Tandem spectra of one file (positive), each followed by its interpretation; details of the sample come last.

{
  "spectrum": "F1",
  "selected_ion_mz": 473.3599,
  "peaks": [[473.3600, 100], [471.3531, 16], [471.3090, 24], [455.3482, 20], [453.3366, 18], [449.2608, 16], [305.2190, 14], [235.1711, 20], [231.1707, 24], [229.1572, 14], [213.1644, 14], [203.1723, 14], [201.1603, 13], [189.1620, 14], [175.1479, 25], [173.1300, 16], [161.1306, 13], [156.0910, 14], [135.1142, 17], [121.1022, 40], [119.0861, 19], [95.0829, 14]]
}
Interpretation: Ion formula C30H49O4+; adduct and structure open. Retention 6.0 min.

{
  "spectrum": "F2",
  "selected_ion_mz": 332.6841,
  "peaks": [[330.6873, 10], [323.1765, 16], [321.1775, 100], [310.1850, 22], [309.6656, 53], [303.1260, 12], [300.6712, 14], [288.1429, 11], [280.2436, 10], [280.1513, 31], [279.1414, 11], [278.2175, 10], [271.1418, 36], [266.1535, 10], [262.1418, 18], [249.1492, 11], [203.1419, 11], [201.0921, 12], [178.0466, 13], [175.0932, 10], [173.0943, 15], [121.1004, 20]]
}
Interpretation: Small ions: 121.1004 C9H13+. No confident formula. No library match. Retention 6.0 min.

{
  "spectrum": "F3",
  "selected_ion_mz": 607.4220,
  "peaks": [[587.2615, 26], [458.3686, 23], [457.3650, 93, "C30H49O3+"], [441.3661, 28], [440.3611, 55], [439.3563, 100, "C30H47O2+"], [421.3407, 49], [409.3489, 20], [405.2047, 19], [281.2424, 18], [215.1848, 18], [207.1734, 52, "C14H23O+"], [204.1882, 17], [203.1800, 31, "C15H23+"], [201.1632, 35, "C15H21+"], [189.1632, 22, "C14H21+"], [180.0818, 17], [175.1481, 38, "C13H19+"], [145.1022, 28], [144.0926, 19], [133.0525, 24], [119.0838, 18, "C9H11+"]]
}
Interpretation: Ion formula probably C35H59O8+. A better scan would help confirm this. (p = 0.77). Retention 6.1 min.

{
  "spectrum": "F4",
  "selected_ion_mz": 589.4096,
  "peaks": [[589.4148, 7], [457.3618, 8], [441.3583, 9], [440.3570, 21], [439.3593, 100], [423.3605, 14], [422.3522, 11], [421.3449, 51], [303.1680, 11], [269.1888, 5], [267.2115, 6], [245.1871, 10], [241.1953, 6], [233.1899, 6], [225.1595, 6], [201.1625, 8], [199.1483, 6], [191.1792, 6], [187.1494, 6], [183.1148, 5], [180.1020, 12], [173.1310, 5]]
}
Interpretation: C35H57O7+; most likely C35H56O7 as [M+H]+. No structure assigned. Retention 6.1 min.

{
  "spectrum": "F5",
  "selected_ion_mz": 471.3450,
  "peaks": [[471.3448, 98, "precursor"], [469.3413, 31], [469.2780, 32], [468.2679, 17], [453.3364, 100, "C30H45O3+ (H2O lost)"], [435.3235, 38, "C30H43O2+ (2 H2O lost)"], [427.3196, 16, "C28H43O3+ (C2H4O lost)"], [423.3280, 18], [277.1763, 32, "C17H25O3+"], [231.1464, 16], [207.1737, 19, "C14H23O+"], [201.1645, 16], [199.1458, 15, "C15H19+"], [193.1587, 26, "C13H21O+"], [165.1275, 18, "C11H17O+"], [161.1303, 27, "C12H17+"], [157.0986, 17], [145.1012, 17, "C11H13+"], [135.1159, 29, "C10H15+"], [121.1023, 15], [109.1034, 17], [95.0866, 20]]
}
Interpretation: [M+H]+ of C30H46O4, probably enoxolone, CC1(C(=O)O)CCC2(C)CCC3(C)C(=CC(=O)C4C5(C)CCC(O)C(C)(C)C5CCC43C)C2C1. (p = 0.77). Retention 6.1 min.
Ranked candidates for C30H46O4 [M+H]+: 0.77 enoxolone, CC1(C(=O)O)CCC2(C)CCC3(C)C(=CC(=O)C4C5(C)CCC(O)C(C)(C)C5CCC43C)C2C1; 0.04 C=C1C(O)C(O)CC2(C)C3CCC45OC(=O)C6(CCC(C)C(C)C64)CCC5(C)C3(C)CCC12C; 0.19 not listed

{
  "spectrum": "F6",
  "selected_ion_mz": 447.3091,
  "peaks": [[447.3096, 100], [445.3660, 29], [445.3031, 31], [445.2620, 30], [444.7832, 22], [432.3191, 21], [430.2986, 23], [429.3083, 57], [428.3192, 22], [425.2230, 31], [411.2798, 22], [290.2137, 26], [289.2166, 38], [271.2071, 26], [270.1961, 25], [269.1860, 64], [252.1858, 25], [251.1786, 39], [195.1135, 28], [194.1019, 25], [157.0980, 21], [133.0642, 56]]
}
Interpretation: Ion formula probably C27H43O5+. Much of the strong signal is not assigned to this ion. Retention 6.1 min.

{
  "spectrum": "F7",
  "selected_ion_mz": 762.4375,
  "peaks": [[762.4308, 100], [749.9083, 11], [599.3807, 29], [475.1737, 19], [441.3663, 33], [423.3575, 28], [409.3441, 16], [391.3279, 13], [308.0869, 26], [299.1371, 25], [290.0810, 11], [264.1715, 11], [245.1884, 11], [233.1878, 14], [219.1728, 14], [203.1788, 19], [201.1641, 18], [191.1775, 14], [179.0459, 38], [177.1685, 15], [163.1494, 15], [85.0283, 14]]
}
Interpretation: Small ions: 85.0283 C4H5O2+. No confident formula. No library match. Retention 6.2 min.

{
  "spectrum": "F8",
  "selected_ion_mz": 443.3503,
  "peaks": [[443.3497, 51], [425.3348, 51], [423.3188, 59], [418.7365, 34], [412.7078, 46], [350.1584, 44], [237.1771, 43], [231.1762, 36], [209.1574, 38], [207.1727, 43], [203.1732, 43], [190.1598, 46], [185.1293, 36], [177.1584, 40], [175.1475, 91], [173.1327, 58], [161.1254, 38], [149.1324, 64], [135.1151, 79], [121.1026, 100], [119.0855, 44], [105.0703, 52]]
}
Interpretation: Ion formula C29H47O3+; adduct and structure open. Retention 6.2 min.

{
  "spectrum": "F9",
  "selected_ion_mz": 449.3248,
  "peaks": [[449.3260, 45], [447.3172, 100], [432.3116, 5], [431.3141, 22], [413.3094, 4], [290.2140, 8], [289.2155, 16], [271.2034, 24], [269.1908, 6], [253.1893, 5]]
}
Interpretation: C27H45O5+; most likely C27H44O5 as [M+H]+. No structure assigned. Retention 6.2 min.

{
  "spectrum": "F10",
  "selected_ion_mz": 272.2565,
  "peaks": [[267.2823, 8], [255.2549, 23], [254.2444, 100, "C16H32NO+ (H2O lost)"], [245.1254, 9], [233.1023, 8], [225.2384, 8], [224.2396, 21], [223.1443, 9], [220.1268, 9], [211.1448, 10], [207.0444, 8], [181.0643, 8], [177.1273, 7], [169.0971, 8], [168.0696, 10], [157.0829, 8], [145.1064, 11], [130.0657, 9], [128.0625, 10], [127.0833, 8], [106.0822, 10], [83.0869, 7]]
}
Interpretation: C16H34NO2+; most likely C16H33NO2 as [M+H]+. No structure assigned. (p = 0.79). Retention 6.2 min.

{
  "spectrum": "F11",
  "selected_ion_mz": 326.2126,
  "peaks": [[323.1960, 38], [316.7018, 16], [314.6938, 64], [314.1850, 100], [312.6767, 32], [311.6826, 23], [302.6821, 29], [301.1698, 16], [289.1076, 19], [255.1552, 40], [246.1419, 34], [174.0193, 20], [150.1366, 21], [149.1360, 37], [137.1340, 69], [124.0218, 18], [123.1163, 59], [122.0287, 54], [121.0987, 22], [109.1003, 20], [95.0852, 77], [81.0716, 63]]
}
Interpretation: Ion formula C18H32NO2S+; adduct and structure open. A better scan would help confirm this. Much of the strong signal is not assigned to this ion. Retention 6.2 min.

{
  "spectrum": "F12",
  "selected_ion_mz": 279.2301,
  "peaks": [[279.2307, 100, "precursor"], [261.2187, 18, "C18H29O+ (H2O lost)"], [243.2087, 9, "C18H27+ (2 H2O lost)"], [179.1423, 4, "C12H19O+"], [175.1468, 4, "C13H19+"], [165.1258, 7, "C11H17O+"], [163.1490, 5], [149.1336, 3], [147.1162, 5, "C11H15+"], [137.1303, 4], [135.1157, 4, "C10H15+"], [133.1031, 4], [123.1182, 13], [121.1002, 8, "C9H13+"], [109.1006, 11, "C8H13+"], [107.0861, 6, "C8H11+"], [97.1021, 3], [95.0867, 22], [93.0696, 5, "C7H9+"], [91.0531, 4, "C7H7+"], [81.0701, 9, "C6H9+"], [79.0544, 4, "C6H7+"]]
}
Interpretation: Ion formula C18H31O2+; adduct and structure open. (p = 1.00). Retention 6.2 min.

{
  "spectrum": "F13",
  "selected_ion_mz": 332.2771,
  "peaks": [[320.1674, 18], [317.6621, 8], [298.2435, 11], [297.2402, 41, "C18H33O3+ (H2O + NH3 lost)"], [280.2332, 13], [279.2284, 100, "C18H31O2+ (2 H2O + NH3 lost)"], [279.1442, 8], [261.2184, 22, "C18H29O+ (H9NO3 lost)"], [200.1020, 8], [187.1454, 9], [173.1154, 15, "C9H17O3+"], [165.1297, 6], [161.1304, 6, "C12H17+"], [159.1371, 8, "C9H19O2+"], [151.1467, 7, "C11H19+"], [123.1134, 13], [121.1002, 7, "C9H13+"], [119.0861, 7, "C9H11+"], [109.1011, 20, "C8H13+"], [95.0845, 23, "C7H11+"], [93.0714, 8], [81.0742, 6]]
}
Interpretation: Ion formula probably C18H38NO4+. A better scan would help confirm this. (p = 0.81). Retention 6.3 min.

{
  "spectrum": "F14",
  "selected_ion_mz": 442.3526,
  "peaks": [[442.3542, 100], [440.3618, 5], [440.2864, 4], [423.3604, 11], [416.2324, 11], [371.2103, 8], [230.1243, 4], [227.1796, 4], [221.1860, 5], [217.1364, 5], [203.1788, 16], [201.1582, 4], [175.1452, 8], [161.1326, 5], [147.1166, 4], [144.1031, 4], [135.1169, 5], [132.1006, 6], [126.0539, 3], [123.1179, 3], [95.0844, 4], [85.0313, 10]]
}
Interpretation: Ion formula probably C25H48NO5+. A better scan would help confirm this. Retention 6.3 min.

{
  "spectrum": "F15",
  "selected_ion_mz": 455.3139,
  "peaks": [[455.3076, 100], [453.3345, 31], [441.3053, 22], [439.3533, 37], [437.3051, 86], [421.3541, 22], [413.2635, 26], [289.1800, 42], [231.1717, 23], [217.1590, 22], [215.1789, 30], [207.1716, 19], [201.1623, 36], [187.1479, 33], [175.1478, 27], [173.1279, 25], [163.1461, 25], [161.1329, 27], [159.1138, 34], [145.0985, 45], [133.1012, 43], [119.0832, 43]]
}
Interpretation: Neutral losses: H2O to 437.3051. Small ions: 133.1012 C10H13+. No confident formula. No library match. Retention 6.3 min.

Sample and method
Source: Mus musculus
MS platform: maXis
Preparation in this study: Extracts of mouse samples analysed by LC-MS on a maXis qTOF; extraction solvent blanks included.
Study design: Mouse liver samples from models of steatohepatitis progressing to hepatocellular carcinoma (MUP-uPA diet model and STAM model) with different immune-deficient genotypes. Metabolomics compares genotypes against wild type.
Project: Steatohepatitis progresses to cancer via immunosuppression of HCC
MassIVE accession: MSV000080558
